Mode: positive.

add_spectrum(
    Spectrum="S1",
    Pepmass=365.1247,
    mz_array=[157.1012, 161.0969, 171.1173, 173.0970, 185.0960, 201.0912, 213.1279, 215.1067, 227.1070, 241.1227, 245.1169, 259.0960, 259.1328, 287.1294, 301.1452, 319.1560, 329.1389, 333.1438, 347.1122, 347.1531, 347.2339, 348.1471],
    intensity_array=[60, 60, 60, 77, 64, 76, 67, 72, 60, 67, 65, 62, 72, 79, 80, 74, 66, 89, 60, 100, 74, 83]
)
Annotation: Tentative composition C18H21O8+. This spectrum alone may not be enough to confirm it. Eluted at 5.6 min.

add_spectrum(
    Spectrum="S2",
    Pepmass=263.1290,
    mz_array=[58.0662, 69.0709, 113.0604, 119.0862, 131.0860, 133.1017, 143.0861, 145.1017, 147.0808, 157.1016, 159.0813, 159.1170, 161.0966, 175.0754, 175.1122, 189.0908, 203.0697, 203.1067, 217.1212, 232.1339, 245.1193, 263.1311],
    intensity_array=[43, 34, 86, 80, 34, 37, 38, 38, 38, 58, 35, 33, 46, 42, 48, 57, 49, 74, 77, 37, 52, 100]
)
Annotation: Neutral losses: H2O to 245.1193, C2H4O2 to 203.1067, C5H8O4 to 131.0860. Likely formula C15H18O4 ([M+H]+, ion C15H19O4+). Eluted at 5.6 min.

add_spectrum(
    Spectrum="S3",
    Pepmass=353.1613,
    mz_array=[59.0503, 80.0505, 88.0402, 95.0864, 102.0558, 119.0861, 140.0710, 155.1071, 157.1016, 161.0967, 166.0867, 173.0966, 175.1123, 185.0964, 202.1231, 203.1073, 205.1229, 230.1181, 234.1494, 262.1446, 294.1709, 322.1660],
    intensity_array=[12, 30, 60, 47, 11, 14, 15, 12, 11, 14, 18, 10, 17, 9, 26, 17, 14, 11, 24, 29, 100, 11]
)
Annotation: Neutral losses: C6H12O6 to 173.0966. Tentative composition C18H25O7+. A better scan would help confirm this. Much of the strong signal is not assigned to this ion. Eluted at 5.7 min.

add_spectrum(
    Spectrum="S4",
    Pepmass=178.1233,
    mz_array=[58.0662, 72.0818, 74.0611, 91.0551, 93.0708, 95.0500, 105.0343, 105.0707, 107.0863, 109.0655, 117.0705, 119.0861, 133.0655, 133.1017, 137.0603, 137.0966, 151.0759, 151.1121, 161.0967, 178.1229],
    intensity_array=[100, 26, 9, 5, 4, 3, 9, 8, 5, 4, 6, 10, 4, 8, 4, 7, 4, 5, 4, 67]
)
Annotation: Likely formula C11H15NO ([M+H]+, ion C11H16NO+). Eluted at 5.7 min.
Structure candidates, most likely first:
- 3-(dimethylamino)-1-phenylpropan-1-one, CN(C)CCC(=O)c1ccccc1 as [M+H]+ (0.06)
- 3,3-dimethyl-2-phenyl-1,3-oxazolidin-3-ium, C[N+]1(C)CCOC1c1ccccc1 as [M]+ (0.04)
- other (0.90)

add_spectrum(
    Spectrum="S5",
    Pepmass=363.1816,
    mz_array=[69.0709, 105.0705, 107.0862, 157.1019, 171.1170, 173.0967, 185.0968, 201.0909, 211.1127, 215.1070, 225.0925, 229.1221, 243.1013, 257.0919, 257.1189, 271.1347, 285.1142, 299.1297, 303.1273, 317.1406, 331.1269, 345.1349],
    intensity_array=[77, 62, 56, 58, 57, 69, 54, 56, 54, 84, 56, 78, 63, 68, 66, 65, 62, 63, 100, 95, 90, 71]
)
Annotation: Neutral losses: C2H6O to 317.1406. Likely formula C20H26O6 ([M+H]+, ion C20H27O6+). Eluted at 5.8 min.

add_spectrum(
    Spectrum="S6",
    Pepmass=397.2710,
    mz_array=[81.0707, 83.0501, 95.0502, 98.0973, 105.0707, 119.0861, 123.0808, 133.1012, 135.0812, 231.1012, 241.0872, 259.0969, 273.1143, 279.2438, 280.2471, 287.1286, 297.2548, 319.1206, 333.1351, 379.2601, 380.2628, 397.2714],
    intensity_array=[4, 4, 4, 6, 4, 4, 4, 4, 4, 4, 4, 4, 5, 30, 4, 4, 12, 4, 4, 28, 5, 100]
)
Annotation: Neutral losses: H2O to 379.2601. Tentative composition C21H37N2O5+. Eluted at 5.9 min.

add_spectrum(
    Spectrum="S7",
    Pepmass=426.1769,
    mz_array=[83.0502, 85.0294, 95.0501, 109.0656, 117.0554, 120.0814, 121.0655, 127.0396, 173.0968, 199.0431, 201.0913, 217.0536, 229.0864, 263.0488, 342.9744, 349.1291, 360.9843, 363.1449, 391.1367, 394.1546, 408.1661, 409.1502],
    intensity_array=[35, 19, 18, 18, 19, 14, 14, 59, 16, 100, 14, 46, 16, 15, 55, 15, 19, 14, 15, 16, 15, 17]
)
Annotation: Neutral losses: NH3 to 409.1502, H2O to 408.1661. Tentative composition C20H28NO9+. This ion alone may not settle the call. Eluted at 5.7 min.

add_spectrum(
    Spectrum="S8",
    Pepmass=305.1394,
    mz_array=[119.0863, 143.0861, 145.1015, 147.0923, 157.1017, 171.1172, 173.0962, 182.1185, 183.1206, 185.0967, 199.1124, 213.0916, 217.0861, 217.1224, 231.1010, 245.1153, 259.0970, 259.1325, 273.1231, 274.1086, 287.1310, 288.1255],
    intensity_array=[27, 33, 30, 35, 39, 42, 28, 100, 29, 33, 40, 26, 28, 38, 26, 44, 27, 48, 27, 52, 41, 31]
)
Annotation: Neutral losses: C2H6O to 259.0970, C5H8O4 to 173.0962, C6H10O5 to 143.0861. By mass alone: 171.1172 C13H15+, 157.1017 C12H13+, 147.0923 C9H11N2+, 145.1015 C11H13+, 143.0861 C11H11+. Eluted at 5.7 min.

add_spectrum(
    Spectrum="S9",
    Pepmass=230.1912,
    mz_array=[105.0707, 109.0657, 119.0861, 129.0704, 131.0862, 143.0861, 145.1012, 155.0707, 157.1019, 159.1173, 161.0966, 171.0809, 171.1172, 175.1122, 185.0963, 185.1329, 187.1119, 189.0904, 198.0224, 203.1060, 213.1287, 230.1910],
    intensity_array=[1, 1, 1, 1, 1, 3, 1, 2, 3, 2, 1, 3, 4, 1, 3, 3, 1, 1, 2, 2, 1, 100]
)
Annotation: Neutral losses: C2H7N to 185.1329, C3H9N to 171.1172. Tentative composition C16H24N+. Eluted at 5.7 min.

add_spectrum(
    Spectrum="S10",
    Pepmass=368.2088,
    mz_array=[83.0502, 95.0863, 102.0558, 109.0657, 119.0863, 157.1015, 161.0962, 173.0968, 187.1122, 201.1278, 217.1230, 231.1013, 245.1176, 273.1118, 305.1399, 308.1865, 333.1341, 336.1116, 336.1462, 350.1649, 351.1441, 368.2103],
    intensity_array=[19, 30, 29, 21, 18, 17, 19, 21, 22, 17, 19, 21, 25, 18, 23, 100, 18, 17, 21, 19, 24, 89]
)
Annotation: Neutral losses: C2H4O2 to 308.1865. Tentative composition C19H30NO6+. Eluted at 5.8 min.

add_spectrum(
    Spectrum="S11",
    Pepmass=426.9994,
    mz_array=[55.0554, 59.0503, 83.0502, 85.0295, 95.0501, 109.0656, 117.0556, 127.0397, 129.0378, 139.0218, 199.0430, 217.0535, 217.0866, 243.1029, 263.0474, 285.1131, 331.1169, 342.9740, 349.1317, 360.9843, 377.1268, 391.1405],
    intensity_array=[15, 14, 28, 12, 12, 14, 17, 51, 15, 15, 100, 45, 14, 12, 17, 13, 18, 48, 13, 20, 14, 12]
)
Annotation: By mass alone: 117.0556 C5H9O3+, 85.0295 C4H5O2+, 83.0502 C5H7O+, 59.0503 C3H7O+, 55.0554 C4H7+. Eluted at 5.7 min.

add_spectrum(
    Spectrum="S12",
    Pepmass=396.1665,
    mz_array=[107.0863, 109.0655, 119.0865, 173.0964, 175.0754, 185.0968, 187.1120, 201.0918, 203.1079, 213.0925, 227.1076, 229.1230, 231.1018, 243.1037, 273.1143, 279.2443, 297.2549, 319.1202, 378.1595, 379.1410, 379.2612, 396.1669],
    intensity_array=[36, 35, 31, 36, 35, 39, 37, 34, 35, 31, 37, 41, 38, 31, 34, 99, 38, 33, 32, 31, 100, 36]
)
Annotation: Neutral losses: NH3 to 379.1410. Tentative composition C19H26NO8+. Eluted at 5.9 min.

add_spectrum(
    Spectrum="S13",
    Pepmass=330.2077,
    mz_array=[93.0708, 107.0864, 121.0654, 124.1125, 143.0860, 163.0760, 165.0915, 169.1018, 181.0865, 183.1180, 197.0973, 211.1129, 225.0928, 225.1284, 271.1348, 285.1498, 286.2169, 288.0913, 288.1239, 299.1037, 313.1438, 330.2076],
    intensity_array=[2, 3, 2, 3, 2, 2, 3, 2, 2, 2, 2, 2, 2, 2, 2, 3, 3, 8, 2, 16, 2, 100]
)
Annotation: Neutral losses: CO2 to 286.2169, C2H7N to 285.1498, C3H9N to 271.1348. Tentative composition C20H28NO3+. Eluted at 5.8 min.

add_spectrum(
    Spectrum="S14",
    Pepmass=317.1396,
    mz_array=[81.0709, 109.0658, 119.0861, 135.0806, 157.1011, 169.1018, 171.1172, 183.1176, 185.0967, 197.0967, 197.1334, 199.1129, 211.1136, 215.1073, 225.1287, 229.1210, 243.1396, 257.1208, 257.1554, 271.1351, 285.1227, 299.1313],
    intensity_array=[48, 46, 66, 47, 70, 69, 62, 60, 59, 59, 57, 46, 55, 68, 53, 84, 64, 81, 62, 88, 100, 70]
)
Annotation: Neutral losses: CH2O2 to 271.1351, C2H2O3 to 243.1396, C5H8O4 to 185.0967. Tentative composition C18H21O5+. Eluted at 5.9 min.

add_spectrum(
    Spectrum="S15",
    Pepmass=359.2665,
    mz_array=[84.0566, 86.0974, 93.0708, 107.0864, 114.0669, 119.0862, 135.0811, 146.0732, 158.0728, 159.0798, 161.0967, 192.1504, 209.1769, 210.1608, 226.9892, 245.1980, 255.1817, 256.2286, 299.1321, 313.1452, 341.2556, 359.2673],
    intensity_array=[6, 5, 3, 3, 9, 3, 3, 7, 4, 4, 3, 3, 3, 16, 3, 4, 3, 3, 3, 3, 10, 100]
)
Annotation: Neutral losses: H2O to 341.2556. Tentative composition C17H35N4O4+. Eluted at 5.6 min.

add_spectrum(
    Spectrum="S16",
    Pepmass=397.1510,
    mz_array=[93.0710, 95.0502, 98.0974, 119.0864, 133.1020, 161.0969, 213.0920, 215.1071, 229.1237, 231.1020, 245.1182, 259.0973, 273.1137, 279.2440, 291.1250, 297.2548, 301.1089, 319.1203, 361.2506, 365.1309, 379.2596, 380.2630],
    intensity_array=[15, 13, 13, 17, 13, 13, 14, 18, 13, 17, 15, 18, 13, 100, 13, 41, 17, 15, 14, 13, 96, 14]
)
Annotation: Likely calcium adduct ion: CaC13H29N2O9+. Eluted at 5.9 min.

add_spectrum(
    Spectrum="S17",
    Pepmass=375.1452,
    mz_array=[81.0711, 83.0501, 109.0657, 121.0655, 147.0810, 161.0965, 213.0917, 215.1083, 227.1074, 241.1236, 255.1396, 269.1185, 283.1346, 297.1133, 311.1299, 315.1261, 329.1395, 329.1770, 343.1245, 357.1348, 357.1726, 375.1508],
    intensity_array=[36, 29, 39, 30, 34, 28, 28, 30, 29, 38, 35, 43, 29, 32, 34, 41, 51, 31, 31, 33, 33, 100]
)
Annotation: Neutral losses: H2O to 357.1348, CH2O2 to 329.1395, C2H4O2 to 315.1261, CH2O2 + H2O to 311.1299. Likely formula C20H22O7 ([M+H]+, ion C20H23O7+). Eluted at 5.8 min.
Structure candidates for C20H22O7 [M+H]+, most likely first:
- Tinosporide, CC12CC(c3ccoc3)OC(=O)C1CCC1(C)C2C2OC(=O)C1(O)C1OC21 (0.15)
- other (0.85)

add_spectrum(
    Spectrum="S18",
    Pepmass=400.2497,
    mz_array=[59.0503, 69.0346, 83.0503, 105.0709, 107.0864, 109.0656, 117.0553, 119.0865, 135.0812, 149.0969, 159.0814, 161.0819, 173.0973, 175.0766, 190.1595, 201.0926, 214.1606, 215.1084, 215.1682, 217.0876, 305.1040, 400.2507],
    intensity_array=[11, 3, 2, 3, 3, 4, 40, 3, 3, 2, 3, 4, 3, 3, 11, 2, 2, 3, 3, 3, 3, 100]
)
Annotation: Tentative composition C24H34NO4+. Eluted at 5.7 min.

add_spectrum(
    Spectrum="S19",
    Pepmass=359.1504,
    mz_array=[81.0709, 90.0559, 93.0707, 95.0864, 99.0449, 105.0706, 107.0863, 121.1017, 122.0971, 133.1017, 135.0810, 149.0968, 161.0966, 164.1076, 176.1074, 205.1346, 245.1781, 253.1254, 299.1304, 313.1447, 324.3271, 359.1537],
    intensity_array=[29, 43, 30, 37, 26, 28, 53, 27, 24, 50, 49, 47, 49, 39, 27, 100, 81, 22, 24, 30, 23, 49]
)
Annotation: Neutral losses: CH2O2 to 313.1447, C2H4O2 to 299.1304. Likely formula C20H22O6 ([M+H]+, ion C20H23O6+). Eluted at 5.9 min.
Structure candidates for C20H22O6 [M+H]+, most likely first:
- Triptonide, CC(C)C12OC1C1OC13C1(C)CCC4=C(COC4=O)C1CC1OC13C2=O (0.12)
- other (0.88)

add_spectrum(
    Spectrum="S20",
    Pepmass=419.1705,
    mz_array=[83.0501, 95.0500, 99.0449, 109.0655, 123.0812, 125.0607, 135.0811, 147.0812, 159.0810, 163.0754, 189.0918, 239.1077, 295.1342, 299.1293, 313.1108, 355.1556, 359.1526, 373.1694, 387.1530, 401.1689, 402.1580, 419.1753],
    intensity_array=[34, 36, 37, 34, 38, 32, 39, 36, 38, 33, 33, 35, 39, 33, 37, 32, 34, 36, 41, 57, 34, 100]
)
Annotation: Neutral losses: CH2O2 + H2O to 355.1556, C6H12O6 to 239.1077. Likely formula C22H26O8 ([M+H]+, ion C22H27O8+). Eluted at 5.6 min.
Structure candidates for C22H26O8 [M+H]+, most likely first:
- Liatrin, C=C1C(=O)OC2C=C(C)C3(O)C=CC(C)(CC(OC(=O)C(=CC)COC(C)=O)C12)O3 (0.20)
- CC(=O)OCC12C(O)CC3(C)OC4(c5ccoc5)CC3(C)C1(CCC(=O)C21CO1)O4 (0.03)
- other (0.77)

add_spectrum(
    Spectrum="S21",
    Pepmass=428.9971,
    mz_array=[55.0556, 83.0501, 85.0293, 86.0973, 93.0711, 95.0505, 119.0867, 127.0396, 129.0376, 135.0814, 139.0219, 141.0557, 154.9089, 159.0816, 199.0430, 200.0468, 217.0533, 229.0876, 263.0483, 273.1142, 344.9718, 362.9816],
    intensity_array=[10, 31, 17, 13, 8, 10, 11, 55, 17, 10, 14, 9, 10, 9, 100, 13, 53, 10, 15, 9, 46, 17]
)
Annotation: By mass alone: 119.0867 C9H11+, 86.0973 C5H12N+, 85.0293 C4H5O2+, 83.0501 C5H7O+, 55.0556 C4H7+. Eluted at 5.7 min.

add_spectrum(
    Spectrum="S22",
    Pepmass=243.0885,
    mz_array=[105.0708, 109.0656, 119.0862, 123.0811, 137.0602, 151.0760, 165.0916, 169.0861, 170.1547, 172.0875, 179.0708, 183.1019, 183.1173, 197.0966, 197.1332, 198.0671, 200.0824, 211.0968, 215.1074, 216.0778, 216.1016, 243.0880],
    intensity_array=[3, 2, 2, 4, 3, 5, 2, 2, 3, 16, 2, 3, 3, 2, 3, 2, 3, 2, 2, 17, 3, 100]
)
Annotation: Neutral losses: HCN to 216.0778, HNCO to 200.0824, CH3NO to 198.0671. Likely lumichrome, Cc1cc2nc3[nH]c(=O)[nH]c(=O)c3nc2cc1C or a close isomer (C12H10N4O2, [M+H]+). Class: Pteridines and derivatives. Eluted at 5.8 min.
Structure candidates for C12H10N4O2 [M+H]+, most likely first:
- lumichrome, Cc1cc2nc3[nH]c(=O)[nH]c(=O)c3nc2cc1C (0.35)
- 8,9-dimethyl-1H-pyrimido[5,4-c]cinnoline-2,4-dione, Cc1cc2nnc3c(=O)[nH]c(=O)[nH]c3c2cc1C (0.07)
- other (0.58)

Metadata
Listed for the study as a whole: Synechococcus, environmental samples
MS platform: Q Exactive
Run details: method: Pos mode, MS2
Dataset: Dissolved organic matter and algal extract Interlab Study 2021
Keywords: Marine water, Phytoplankton
Repository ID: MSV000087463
